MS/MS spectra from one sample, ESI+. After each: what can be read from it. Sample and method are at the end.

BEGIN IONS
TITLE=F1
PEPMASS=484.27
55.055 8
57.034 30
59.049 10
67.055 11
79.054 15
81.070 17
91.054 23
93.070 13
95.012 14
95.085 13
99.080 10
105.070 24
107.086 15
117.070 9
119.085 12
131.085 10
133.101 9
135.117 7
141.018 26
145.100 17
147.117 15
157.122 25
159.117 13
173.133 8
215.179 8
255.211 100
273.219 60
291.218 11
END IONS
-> By mass alone: 173.133 C13H17+, 157.122 C9H17O2+, 147.117 C11H15+, 135.117 C10H15+, 133.101 C10H13+, 131.085 C10H11+, 119.085 C9H11+, 117.070 C9H9+, 107.086 C8H11+, 105.070 C8H9+, 99.080 C6H11O+, 95.085 C7H11+, 95.012 C5H3O2+, 93.070 C7H9+, 91.054 C7H7+, 81.070 C6H9+, 79.054 C6H7+, 67.055 C5H7+, 59.049 C3H7O+, 57.034 C3H5O+, 55.055 C4H7+. tR 235 s.

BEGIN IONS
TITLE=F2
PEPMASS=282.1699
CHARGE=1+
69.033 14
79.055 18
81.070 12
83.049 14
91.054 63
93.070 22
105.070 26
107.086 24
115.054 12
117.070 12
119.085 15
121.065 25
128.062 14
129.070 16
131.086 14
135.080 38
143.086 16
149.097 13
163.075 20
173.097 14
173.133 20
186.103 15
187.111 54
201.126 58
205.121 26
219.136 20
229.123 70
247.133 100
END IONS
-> By mass alone: 121.065 C8H9O+, 119.085 C9H11+, 117.070 C9H9+, 107.086 C8H11+, 105.070 C8H9+, 93.070 C7H9+, 91.054 C7H7+, 83.049 C5H7O+, 81.070 C6H9+, 79.055 C6H7+, 69.033 C4H5O+. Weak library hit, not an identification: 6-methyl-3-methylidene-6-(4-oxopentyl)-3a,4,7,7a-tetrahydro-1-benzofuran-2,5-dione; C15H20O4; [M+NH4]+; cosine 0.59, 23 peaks. tR 236 s.

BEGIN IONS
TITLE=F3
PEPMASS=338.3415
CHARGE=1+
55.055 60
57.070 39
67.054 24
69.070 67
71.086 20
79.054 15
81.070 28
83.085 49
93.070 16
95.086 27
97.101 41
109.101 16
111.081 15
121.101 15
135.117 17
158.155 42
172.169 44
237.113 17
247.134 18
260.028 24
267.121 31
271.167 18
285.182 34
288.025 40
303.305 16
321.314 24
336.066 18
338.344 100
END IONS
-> By mass alone: 135.117 C10H15+, 121.101 C9H13+, 111.081 C7H11O+, 109.101 C8H13+, 97.101 C7H13+, 95.086 C7H11+, 93.070 C7H9+, 83.085 C6H11+, 81.070 C6H9+, 79.054 C6H7+, 71.086 C5H11+, 69.070 C5H9+, 67.054 C5H7+, 57.070 C4H9+. tR 237 s.

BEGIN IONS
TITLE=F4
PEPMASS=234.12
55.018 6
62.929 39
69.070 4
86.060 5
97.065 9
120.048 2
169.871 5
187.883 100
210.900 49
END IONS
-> By mass alone: 97.065 C6H9O+, 55.018 C3H3O+. tR 253 s.

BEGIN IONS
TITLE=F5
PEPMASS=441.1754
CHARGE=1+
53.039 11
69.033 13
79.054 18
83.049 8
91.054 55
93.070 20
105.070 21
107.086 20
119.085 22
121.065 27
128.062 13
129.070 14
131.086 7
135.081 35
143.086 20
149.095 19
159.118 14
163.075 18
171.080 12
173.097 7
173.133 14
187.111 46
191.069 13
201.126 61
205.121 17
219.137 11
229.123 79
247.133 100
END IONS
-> By mass alone: 135.081 C9H11O+, 131.086 C10H11+, 129.070 C10H9+, 121.065 C8H9O+, 119.085 C9H11+, 107.086 C8H11+, 105.070 C8H9+, 93.070 C7H9+, 91.054 C7H7+, 83.049 C5H7O+, 79.054 C6H7+, 69.033 C4H5O+, 53.039 C4H5+. tR 253 s.

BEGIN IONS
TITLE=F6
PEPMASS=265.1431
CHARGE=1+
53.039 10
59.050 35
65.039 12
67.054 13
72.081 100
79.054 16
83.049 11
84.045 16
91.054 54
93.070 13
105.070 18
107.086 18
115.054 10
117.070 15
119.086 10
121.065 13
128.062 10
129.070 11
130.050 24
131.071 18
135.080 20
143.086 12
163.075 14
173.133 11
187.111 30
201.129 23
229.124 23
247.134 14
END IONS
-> By mass alone: 131.071 C6H11O3+, 129.070 C10H9+, 121.065 C8H9O+, 119.086 C9H11+, 117.070 C9H9+, 115.054 C9H7+, 107.086 C8H11+, 105.070 C8H9+, 93.070 C7H9+, 91.054 C7H7+, 84.045 C4H6NO+, 83.049 C5H7O+, 79.054 C6H7+, 72.081 C4H10N+, 67.054 C5H7+, 65.039 C5H5+, 59.050 C3H7O+, 53.039 C4H5+. tR 255 s.

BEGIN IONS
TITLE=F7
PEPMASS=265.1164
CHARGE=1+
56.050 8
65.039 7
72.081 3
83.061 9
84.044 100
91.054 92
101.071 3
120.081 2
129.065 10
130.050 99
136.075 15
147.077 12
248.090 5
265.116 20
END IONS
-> By mass alone: 147.077 C5H11N2O3+, 136.075 C8H10NO+, 130.050 C5H8NO3+, 91.054 C7H7+, 84.044 C4H6NO+, 83.061 C4H7N2+, 65.039 C5H5+, 56.050 C3H6N+. tR 260 s.

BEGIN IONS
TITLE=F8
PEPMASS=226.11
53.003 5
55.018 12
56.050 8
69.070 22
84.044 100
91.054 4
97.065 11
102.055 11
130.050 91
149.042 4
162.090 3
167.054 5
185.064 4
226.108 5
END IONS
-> By mass alone: 69.070 C5H9+, 56.050 C3H6N+. tR 261 s.

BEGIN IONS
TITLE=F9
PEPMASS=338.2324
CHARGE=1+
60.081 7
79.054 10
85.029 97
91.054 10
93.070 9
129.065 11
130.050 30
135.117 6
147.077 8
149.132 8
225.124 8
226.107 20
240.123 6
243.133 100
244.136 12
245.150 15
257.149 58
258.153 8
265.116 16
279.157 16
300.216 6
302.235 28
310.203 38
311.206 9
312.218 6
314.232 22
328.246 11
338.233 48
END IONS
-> By mass alone: 135.117 C10H15+, 130.050 C5H8NO3+, 93.070 C7H9+, 91.054 C7H7+, 85.029 C4H5O2+, 79.054 C6H7+, 60.081 C3H10N+. tR 261 s.

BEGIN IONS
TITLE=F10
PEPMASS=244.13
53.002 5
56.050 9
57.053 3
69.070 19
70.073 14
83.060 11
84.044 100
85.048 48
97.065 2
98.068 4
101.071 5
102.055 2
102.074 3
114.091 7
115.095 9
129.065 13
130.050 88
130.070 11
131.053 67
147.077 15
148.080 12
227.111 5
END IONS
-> By mass alone: 147.077 C5H11N2O3+, 130.050 C5H8NO3+, 129.065 C5H9N2O2+, 114.091 C6H12NO+, 101.071 C4H9N2O+, 84.044 C4H6NO+, 83.060 C4H7N2+, 69.070 C5H9+, 56.050 C3H6N+. tR 262 s.

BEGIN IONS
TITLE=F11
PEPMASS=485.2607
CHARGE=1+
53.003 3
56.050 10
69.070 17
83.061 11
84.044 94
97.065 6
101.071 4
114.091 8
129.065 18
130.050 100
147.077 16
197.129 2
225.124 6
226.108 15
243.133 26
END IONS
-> By mass alone: 147.077 C5H11N2O3+, 130.050 C5H8NO3+, 129.065 C5H9N2O2+, 114.091 C6H12NO+, 97.065 C6H9O+, 84.044 C4H6NO+, 83.061 C4H7N2+, 69.070 C5H9+, 56.050 C3H6N+. tR 262 s.

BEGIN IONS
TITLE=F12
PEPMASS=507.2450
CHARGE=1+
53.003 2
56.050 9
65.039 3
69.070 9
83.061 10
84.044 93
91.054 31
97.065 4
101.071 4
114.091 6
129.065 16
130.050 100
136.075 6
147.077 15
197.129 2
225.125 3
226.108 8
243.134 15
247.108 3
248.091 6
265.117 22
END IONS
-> By mass alone: 147.077 C5H11N2O3+, 136.075 C8H10NO+, 130.050 C5H8NO3+, 129.065 C5H9N2O2+, 114.091 C6H12NO+, 91.054 C7H7+, 84.044 C4H6NO+, 83.061 C4H7N2+, 69.070 C5H9+, 56.050 C3H6N+. tR 264 s.

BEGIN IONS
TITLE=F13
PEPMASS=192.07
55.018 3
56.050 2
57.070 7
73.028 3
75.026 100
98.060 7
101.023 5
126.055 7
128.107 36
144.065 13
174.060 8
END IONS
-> By mass alone: 128.107 C7H14NO+, 101.023 C4H5O3+, 98.060 C5H8NO+, 57.070 C4H9+. tR 272 s.

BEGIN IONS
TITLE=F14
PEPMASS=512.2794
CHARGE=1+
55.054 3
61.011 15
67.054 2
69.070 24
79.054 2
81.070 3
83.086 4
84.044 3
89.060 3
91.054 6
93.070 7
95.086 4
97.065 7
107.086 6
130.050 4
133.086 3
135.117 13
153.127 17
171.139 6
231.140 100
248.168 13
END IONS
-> By mass alone: 153.127 C10H17O+, 135.117 C10H15+, 107.086 C8H11+, 97.065 C6H9O+, 93.070 C7H9+, 91.054 C7H7+, 69.070 C5H9+. tR 273 s.

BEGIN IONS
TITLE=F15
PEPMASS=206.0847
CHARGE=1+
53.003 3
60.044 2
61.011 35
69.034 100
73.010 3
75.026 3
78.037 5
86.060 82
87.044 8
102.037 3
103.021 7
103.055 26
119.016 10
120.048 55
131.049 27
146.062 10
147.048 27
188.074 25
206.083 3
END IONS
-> By mass alone: 87.044 C4H7O2+, 86.060 C4H8NO+, 69.034 C4H5O+. tR 274 s.

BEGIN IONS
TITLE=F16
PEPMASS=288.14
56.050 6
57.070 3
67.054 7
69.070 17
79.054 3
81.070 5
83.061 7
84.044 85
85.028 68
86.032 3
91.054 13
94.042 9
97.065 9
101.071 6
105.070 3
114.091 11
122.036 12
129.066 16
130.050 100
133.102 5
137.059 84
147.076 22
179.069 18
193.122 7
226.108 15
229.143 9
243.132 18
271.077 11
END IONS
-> By mass alone: 114.091 C6H12NO+, 101.071 C4H9N2O+, 97.065 C6H9O+, 91.054 C7H7+, 85.028 C4H5O2+, 84.044 C4H6NO+, 83.061 C4H7N2+, 81.070 C6H9+, 69.070 C5H9+, 67.054 C5H7+, 56.050 C3H6N+. tR 275 s.

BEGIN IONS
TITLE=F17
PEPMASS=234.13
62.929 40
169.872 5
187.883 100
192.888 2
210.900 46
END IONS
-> Reads as inorganic or metal-containing ion. Confidence 0.80. tR 281 s.

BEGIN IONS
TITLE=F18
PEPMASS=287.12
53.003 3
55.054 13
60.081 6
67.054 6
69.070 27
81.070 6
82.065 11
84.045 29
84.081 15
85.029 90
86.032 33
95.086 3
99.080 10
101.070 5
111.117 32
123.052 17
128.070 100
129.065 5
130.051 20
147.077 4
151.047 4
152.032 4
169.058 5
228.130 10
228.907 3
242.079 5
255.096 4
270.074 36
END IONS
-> By mass alone: 128.070 C6H10NO2+, 99.080 C6H11O+, 85.029 C4H5O2+, 84.081 C5H10N+, 84.045 C4H6NO+, 82.065 C5H8N+, 81.070 C6H9+, 69.070 C5H9+, 67.054 C5H7+, 60.081 C3H10N+, 55.054 C4H7+. tR 287 s.

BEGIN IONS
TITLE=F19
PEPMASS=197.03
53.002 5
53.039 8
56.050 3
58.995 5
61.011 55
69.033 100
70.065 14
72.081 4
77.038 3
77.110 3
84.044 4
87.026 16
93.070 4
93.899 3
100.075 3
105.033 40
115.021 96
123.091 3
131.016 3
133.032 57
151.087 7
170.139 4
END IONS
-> Unassigned. tR 297 s.

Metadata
Species: Homo sapiens
MS platform: Q Exactive
Smoking: NonSmoker
Extract: chloroform/methanol/water (1:3:1)
Material: urine
Clinical group: resistant hypertension patients
Method: pHILIC, Q Exactive, positive mode MS/MS
Title: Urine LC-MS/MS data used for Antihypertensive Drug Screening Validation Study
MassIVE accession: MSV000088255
